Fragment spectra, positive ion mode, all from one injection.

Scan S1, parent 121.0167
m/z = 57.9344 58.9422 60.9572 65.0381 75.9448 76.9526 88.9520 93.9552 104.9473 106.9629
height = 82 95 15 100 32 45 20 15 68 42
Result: Reads as inorganic or metal-containing ion. (p = 0.80). It comes off at 13.9 min.

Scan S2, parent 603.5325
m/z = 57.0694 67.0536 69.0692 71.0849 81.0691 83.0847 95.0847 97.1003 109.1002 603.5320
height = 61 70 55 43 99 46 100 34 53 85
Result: Likely formula C39H72O5 ([M+H-H2O]+, ion C39H71O4+). (p = 0.90). It comes off at 13.8 min.
Fragment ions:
57.0694 C4H9+
67.0536 C5H7+
69.0692 C5H9+
71.0849 C5H11+
81.0691 C6H9+
83.0847 C6H11+
95.0847 C7H11+
97.1003 C7H13+
109.1002 C8H13+
603.5320 C39H71O4+ (precursor)

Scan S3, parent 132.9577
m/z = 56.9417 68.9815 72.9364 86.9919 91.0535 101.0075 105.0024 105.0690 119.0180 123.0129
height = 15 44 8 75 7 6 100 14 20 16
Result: Not annotated. It comes off at 13.8 min.

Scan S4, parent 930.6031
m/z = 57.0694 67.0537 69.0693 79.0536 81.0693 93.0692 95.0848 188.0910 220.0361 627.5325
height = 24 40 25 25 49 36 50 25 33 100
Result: Tentatively CCCCCC=CCC=CCC=CCC=CCCCC(=O)OC(COC(=O)CCCCCCCCCCCCCCCCC)COP(=O)(O)OCCNCC1(O)OCC(O)C(O)C1O or a related isomer (C49H88NO13P, [M+H]+). Class: Glycerophospholipids. (p = 0.52). It comes off at 13.9 min.
Fragment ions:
57.0694 C4H9+
67.0537 C5H7+
69.0693 C5H9+
79.0536 C6H7+
81.0693 C6H9+
93.0692 C7H9+
95.0848 C7H11+
188.0910 C8H14NO4+
220.0361 C7H11NO5P+
627.5325 C41H71O4+
Structure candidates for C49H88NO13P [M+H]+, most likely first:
0.31 CCCCCC=CCC=CCC=CCC=CCCCC(=O)OC(COC(=O)CCCCCCCCCCCCCCCCC)COP(=O)(O)OCCNCC1(O)OCC(O)C(O)C1O
0.69 not listed

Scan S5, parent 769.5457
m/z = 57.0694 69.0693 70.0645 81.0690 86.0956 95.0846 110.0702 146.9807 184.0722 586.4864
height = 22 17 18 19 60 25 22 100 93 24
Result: Low-mass fragments fit 110.0702 C5H8N3+, 95.0846 C7H11+, 86.0956 C5H12N+, 81.0690 C6H9+, 70.0645 C4H8N+, 69.0693 C5H9+, 57.0694 C4H9+. Commonly read as 110.0702 (histidine immonium), 70.0645 (proline immonium), though other structures fit. It comes off at 13.8 min.

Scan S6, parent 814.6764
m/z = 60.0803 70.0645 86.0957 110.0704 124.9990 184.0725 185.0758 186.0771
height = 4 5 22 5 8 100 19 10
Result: Tentative composition C46H93N3O6P+. Another ion of the same compound would help confirm this. (p = 0.79). It comes off at 13.8 min.
Fragment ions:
60.0803 C3H10N+
70.0645 C4H8N+
86.0957 C5H12N+
110.0704 C5H8N3+
124.9990 C2H6O4P+
184.0725 C5H15NO4P+

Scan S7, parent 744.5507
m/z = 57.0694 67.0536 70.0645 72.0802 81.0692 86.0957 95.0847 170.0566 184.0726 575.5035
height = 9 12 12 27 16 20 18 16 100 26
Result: Tentative composition C41H79NO8P+. Class: Glycerophospholipids. (p = 0.89). It comes off at 13.9 min.
Fragment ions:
57.0694 C4H9+
67.0536 C5H7+
70.0645 C4H8N+
72.0802 C4H10N+
81.0692 C6H9+
86.0957 C5H12N+
95.0847 C7H11+
170.0566 C4H13NO4P+
184.0726 C5H15NO4P+
575.5035 C40H65NO+•

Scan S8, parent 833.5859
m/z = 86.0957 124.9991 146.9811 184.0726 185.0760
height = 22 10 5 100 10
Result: Ion formula C46H84NNaO8P+; adduct and structure open. Class: Glycerophospholipids. The selected precursor is its M+1 isotope peak. (p = 0.91). It comes off at 13.9 min.

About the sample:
Mass spectrometer: Orbitrap Fusion Lumos
Sample: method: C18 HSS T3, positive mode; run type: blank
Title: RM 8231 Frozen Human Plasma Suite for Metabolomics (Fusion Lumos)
